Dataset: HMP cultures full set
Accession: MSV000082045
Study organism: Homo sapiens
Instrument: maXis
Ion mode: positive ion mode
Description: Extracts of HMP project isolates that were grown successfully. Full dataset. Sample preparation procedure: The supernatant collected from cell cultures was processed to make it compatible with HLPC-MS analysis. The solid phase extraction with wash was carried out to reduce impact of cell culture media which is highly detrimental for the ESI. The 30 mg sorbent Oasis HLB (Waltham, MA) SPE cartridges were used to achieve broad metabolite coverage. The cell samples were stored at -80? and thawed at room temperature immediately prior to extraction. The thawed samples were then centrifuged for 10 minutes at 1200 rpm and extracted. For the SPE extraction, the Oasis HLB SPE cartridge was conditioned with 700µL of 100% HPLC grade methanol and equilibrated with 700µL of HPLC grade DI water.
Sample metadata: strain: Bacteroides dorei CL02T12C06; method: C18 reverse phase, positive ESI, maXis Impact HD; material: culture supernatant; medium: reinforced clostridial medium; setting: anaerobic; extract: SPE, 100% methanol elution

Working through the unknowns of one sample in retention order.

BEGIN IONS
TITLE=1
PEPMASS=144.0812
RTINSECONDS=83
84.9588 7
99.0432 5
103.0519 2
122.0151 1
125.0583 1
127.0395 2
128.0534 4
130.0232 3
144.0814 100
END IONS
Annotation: The ion is C10H10N+. This scan alone may not settle the call.

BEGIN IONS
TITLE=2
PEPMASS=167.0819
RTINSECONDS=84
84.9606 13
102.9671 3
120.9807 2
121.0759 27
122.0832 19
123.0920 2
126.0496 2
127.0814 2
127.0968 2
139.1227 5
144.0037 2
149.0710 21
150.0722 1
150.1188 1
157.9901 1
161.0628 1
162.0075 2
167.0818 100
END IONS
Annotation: C8H11N2O2+; most likely C8H10N2O2 as [M+H]+. No structure assigned.
Assigned peaks: 167.0818 precursor; 149.0710 C8H9N2O+; 123.0920 C7H11N2+; 122.0832 C7H10N2+•; 121.0759 C7H9N2+

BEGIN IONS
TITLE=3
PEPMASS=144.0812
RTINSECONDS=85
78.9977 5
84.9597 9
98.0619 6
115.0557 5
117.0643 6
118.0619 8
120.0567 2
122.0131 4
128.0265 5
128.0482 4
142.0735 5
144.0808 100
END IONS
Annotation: The ion is C10H10N+. This scan alone may not settle the call.

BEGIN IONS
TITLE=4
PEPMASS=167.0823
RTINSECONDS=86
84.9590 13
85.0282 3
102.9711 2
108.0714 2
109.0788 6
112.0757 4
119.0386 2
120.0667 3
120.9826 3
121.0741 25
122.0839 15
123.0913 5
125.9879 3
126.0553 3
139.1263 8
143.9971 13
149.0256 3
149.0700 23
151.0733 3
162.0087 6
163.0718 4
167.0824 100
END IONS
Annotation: Tentative composition C8H11N2O2+. This scan alone may not settle the call.

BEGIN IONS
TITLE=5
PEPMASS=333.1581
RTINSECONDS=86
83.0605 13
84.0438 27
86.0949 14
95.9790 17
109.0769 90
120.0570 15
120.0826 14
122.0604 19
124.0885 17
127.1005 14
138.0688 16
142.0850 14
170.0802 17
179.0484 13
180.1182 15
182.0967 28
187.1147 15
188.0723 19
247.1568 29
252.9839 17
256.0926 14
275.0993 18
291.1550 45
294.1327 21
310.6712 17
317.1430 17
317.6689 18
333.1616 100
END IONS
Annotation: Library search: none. Formula: undetermined. Precursor loses C3H2O3 to 247.1568. Fragments with one fitting formula: 122.0604 C7H8NO+, 109.0769 C6H9N2+, 84.0438 C4H6NO+, 83.0605 C4H7N2+. Often a marker: 84.0438 (glutamate or glutamine fragment); isomers are possible.

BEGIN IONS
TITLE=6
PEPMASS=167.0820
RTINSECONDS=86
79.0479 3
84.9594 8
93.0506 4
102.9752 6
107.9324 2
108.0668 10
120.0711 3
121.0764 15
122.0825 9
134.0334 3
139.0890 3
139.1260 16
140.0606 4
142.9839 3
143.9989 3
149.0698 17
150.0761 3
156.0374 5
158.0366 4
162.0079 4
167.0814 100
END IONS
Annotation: C8H11N2O2+; most likely C8H10N2O2 as [M+H]+. No structure assigned.

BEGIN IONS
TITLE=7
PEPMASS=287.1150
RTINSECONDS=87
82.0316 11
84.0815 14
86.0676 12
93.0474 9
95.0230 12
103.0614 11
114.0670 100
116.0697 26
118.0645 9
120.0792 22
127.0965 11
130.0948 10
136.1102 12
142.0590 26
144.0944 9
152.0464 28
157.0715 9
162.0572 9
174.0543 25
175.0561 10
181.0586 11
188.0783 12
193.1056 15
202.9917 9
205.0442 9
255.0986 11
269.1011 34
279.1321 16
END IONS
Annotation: C14H15N4O3+; most likely C14H14N4O3 as [M+H]+. No structure assigned. This scan alone may not settle the call.
Assigned peaks: 269.1011 C14H13N4O2+; 174.0543 C10H8NO2+; 157.0715 C5H9N4O2+; 152.0464 C8H8O3+•; 120.0792 C8H10N+; 118.0645 C8H8N+; 95.0230 C4H3N2O+; 84.0815 C5H10N+

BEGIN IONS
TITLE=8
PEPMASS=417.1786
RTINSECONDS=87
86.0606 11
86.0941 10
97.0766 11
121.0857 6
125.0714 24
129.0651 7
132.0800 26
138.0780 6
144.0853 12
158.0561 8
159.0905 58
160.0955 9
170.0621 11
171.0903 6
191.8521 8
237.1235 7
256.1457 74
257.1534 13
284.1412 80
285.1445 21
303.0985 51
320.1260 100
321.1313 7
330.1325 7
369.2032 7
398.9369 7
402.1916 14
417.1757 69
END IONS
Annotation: C20H25N4O6+; most likely C20H24N4O6 as [M+H]+. No structure assigned. This scan alone may not settle the call.
Structure candidates for C20H24N4O6 [M+H]+, most likely first: O=C(O)CC(NC(=O)C(Cc1c[nH]c2ccccc12)NC(=O)C1CCCN1)C(=O)O, p=15%; NC(Cc1c[nH]c2ccccc12)C(=O)N1CCCC1C(=O)NC(CC(=O)O)C(=O)O, p=10%; other, p=75%
Assigned peaks: 417.1757 precursor; 330.1325 C18H20NO5+; 303.0985 C15H15N2O5+; 284.1412 C18H20O3+•; 257.1534 C17H21O2+; 237.1235 C12H17N2O3+; 171.0903 C11H11N2+; 159.0905 C10H11N2+; 158.0561 C5H8N3O3+; 132.0800 C9H10N+; 129.0651 C5H9N2O2+; 125.0714 C6H9N2O+; 121.0857 C5H13O3+; 97.0766 C5H9N2+; 86.0606 C4H8NO+

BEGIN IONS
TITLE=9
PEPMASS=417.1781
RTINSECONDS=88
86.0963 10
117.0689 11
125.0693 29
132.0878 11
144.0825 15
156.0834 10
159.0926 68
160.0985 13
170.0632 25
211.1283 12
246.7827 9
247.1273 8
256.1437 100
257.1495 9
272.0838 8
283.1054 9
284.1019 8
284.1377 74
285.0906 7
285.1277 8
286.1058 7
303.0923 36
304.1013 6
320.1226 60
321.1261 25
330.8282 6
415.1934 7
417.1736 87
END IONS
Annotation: Tentative composition C20H25N4O6+.
Structure candidates for C20H24N4O6 [M+H]+, most likely first: O=C(O)CC(NC(=O)C(Cc1c[nH]c2ccccc12)NC(=O)C1CCCN1)C(=O)O, p=21%; NC(Cc1c[nH]c2ccccc12)C(=O)N1CCCC1C(=O)NC(CC(=O)O)C(=O)O, p=4%; other, p=75%
Assigned peaks: 417.1736 precursor; 320.1226 C15H18N3O5+; 286.1058 C16H16NO4+; 284.1377 C16H18N3O2+; 284.1019 C15H14N3O3+; 283.1054 C16H15N2O3+; 256.1437 C15H18N3O+; 247.1273 C10H19N2O5+; 125.0693 C6H9N2O+; 117.0689 C9H9+; 86.0963 C5H12N+

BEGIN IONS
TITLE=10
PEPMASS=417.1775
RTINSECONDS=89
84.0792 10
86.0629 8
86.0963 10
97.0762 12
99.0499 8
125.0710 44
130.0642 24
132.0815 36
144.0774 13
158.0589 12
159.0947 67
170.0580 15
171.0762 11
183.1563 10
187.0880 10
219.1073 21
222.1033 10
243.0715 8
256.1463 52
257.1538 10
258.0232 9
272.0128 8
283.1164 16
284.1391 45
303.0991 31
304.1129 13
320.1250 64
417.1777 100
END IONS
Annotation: Tentative composition C20H25N4O6+.
Structure candidates for C20H24N4O6 [M+H]+, most likely first: O=C(O)CC(NC(=O)C(Cc1c[nH]c2ccccc12)NC(=O)C1CCCN1)C(=O)O, p=21%; NC(Cc1c[nH]c2ccccc12)C(=O)N1CCCC1C(=O)NC(CC(=O)O)C(=O)O, p=6%; other, p=73%
Assigned peaks: 417.1777 precursor; 303.0991 C18H13N3O2+•; 284.1391 C16H18N3O2+; 257.1538 C17H21O2+; 256.1463 C17H20O2+•; 243.0715 C8H11N4O5+; 219.1073 C7H15N4O4+; 171.0762 C7H11N2O3+; 158.0589 C10H8NO+; 132.0815 C9H10N+; 130.0642 C9H8N+; 125.0710 C6H9N2O+; 97.0762 C5H9N2+; 86.0963 C5H12N+

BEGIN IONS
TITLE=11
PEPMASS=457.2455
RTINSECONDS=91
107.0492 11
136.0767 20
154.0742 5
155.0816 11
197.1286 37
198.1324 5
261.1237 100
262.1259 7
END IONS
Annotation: [M+H]+ of C24H32N4O5; a weak lead is Mabetailiamide, CC(C)C1NC(=O)C2CCCN2C(=O)C(Cc2ccc(O)cc2)NC(=O)C2CCCN2C1=O or something close to it.
Structure candidates for C24H32N4O5 [M+H]+, most likely first: Mabetailiamide, CC(C)C1NC(=O)C2CCCN2C(=O)C(Cc2ccc(O)cc2)NC(=O)C2CCCN2C1=O, p=58%; other, p=42%
Assigned peaks: 261.1237 C14H17N2O3+; 197.1286 C10H17N2O2+; 155.0816 C7H11N2O2+; 107.0492 C7H7O+

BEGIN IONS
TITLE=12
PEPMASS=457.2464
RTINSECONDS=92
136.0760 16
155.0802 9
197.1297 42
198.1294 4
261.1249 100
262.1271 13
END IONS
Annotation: [M+H]+ of C24H32N4O5; a weak lead is Mabetailiamide, CC(C)C1NC(=O)C2CCCN2C(=O)C(Cc2ccc(O)cc2)NC(=O)C2CCCN2C1=O or something close to it.
Structure candidates for C24H32N4O5 [M+H]+, most likely first: Mabetailiamide, CC(C)C1NC(=O)C2CCCN2C(=O)C(Cc2ccc(O)cc2)NC(=O)C2CCCN2C1=O, p=59%; other, p=41%
Assigned peaks: 155.0802 C7H11N2O2+; 136.0760 C8H10NO+

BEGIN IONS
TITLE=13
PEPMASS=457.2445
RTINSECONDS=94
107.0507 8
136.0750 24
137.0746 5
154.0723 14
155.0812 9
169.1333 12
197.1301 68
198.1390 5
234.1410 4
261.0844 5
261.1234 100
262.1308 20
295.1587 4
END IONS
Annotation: [M+H]+ of C24H32N4O5; a weak lead is Mabetailiamide, CC(C)C1NC(=O)C2CCCN2C(=O)C(Cc2ccc(O)cc2)NC(=O)C2CCCN2C1=O or something close to it.
Structure candidates for C24H32N4O5 [M+H]+, most likely first: Mabetailiamide, CC(C)C1NC(=O)C2CCCN2C(=O)C(Cc2ccc(O)cc2)NC(=O)C2CCCN2C1=O, p=56%; other, p=44%
Assigned peaks: 262.1308 C14H18N2O3+•; 261.1234 C14H17N2O3+; 261.0844 C13H13N2O4+; 169.1333 C9H17N2O+; 155.0812 C7H11N2O2+; 154.0723 C7H10N2O2+•; 136.0750 C8H10NO+

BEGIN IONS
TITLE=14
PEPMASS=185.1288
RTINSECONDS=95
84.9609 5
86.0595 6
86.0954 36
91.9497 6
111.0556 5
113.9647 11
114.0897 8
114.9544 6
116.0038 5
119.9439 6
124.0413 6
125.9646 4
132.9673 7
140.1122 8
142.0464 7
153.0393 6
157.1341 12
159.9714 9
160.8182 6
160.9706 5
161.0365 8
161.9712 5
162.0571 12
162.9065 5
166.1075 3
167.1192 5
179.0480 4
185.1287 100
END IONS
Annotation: C9H17N2O2+; most likely C9H16N2O2 as [M+H]+. No structure assigned.

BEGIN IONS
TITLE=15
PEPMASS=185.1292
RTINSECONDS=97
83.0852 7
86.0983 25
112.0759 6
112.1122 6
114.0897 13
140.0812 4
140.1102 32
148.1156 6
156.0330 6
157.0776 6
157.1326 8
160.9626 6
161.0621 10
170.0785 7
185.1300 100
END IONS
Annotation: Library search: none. Formula: undetermined. Fragments with one fitting formula: 112.1122 C7H14N+, 83.0852 C6H11+.

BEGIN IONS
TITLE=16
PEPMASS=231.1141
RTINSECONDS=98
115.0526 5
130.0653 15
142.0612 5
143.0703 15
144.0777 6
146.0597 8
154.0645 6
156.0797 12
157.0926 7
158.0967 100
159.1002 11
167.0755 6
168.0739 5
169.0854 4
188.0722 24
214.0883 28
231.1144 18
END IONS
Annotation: Likely Tetrahydroharman-3-carboxylic acid, CC1NC(C(=O)O)Cc2c1[nH]c1ccccc21 (C13H14N2O2, [M+H]+). Likely class: Harmala alkaloids. This scan alone may not settle the call.
Structure candidates for C13H14N2O2 [M+H]+, most likely first: Tetrahydroharman-3-carboxylic acid, CC1NC(C(=O)O)Cc2c1[nH]c1ccccc21, p=77%; other, p=23%
Assigned peaks: 231.1144 precursor; 158.0967 C11H12N+; 156.0797 C11H10N+; 154.0645 C11H8N+; 146.0597 C9H8NO+; 130.0653 C9H8N+ indolylmethyl (quinolinium)

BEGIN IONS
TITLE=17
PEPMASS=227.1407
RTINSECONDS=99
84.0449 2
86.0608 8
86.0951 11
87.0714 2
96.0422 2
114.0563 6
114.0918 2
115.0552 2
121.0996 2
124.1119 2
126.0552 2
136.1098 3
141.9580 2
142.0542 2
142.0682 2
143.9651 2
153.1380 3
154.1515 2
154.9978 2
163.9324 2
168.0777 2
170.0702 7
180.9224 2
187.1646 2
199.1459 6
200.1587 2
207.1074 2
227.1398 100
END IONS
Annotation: The ion is C11H19N2O3+. This scan alone may not settle the call.

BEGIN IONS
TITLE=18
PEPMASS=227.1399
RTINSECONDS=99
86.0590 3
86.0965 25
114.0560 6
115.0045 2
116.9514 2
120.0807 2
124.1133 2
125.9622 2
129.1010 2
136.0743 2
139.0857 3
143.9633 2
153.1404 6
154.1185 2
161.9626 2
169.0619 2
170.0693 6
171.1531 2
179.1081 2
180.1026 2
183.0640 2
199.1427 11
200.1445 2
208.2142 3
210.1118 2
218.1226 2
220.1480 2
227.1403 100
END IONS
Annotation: Tentative composition C11H19N2O3+.
Assigned peaks: 227.1403 precursor; 210.1118 C11H16NO3+; 199.1427 C10H19N2O2+; 180.1026 C10H14NO2+; 170.0693 C7H10N2O3+•; 139.0857 C7H11N2O+; 136.0743 C8H10NO+; 129.1010 C6H13N2O+; 120.0807 C8H10N+; 86.0965 C5H12N+; 86.0590 C4H8NO+

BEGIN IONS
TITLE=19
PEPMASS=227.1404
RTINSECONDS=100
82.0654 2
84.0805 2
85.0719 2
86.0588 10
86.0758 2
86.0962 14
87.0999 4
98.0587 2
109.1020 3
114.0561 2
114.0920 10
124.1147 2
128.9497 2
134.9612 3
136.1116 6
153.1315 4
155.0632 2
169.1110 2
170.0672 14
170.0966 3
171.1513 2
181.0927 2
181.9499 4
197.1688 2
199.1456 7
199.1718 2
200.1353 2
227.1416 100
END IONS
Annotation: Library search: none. Formula: undetermined. Precursor loses CO to 199.1456. Fragments with one fitting formula: 170.0966 C12H12N+, 136.1116 C9H14N+, 114.0920 C6H12NO+, 109.1020 C8H13+, 86.0962 C5H12N+, 84.0805 C5H10N+, 82.0654 C5H8N+. Often a marker: 86.0962 (leucine or isoleucine immonium), 84.0805 (lysine or pipecolate immonium); isomers are possible.
